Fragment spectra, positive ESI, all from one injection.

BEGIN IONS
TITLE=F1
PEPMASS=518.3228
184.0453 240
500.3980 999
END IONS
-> Best ion formula, uncertain: C26H49NO7P+. Some main peaks are unassigned, so the spectrum may be mixed.

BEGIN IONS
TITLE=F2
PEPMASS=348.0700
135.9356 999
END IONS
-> Reads as inorganic or metal-containing ion.

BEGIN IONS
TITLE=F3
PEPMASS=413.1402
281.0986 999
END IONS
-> [M+H]+ of C15H20N6O8, probably N6-Threonylcarbamoyladenosine, CC(O)C(NC(=O)Nc1ncnc2c1ncn2C1OC(CO)C(O)C1O)C(=O)O.
Chance of each structure for C15H20N6O8 [M+H]+: N6-Threonylcarbamoyladenosine, CC(O)C(NC(=O)Nc1ncnc2c1ncn2C1OC(CO)C(O)C1O)C(=O)O (0.81); other (0.19)

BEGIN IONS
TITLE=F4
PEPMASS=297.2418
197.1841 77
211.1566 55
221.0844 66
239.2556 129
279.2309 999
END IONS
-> Best ion formula, uncertain: C18H33O3+.
Assigned peaks: m/z 279.2309 C18H31O2+ (H2O lost)

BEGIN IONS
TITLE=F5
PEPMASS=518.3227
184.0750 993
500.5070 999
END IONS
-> Best ion formula, uncertain: C26H49NO7P+. Some main peaks are unassigned, so the spectrum may be mixed.

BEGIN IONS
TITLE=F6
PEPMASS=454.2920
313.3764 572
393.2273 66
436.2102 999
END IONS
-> Best ion formula, uncertain: C21H45NO7P+. Some main peaks are unassigned, so the spectrum may be mixed.

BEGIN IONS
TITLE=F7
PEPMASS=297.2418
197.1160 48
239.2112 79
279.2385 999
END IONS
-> Best ion formula, uncertain: C18H33O3+. Some main peaks are unassigned, so the spectrum may be mixed.

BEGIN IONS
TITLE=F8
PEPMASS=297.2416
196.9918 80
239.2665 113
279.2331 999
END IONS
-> Best ion formula, uncertain: C18H33O3+.
Assigned peaks: m/z 279.2331 C18H31O2+ (H2O lost)

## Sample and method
Acquired on: LTQ-FT
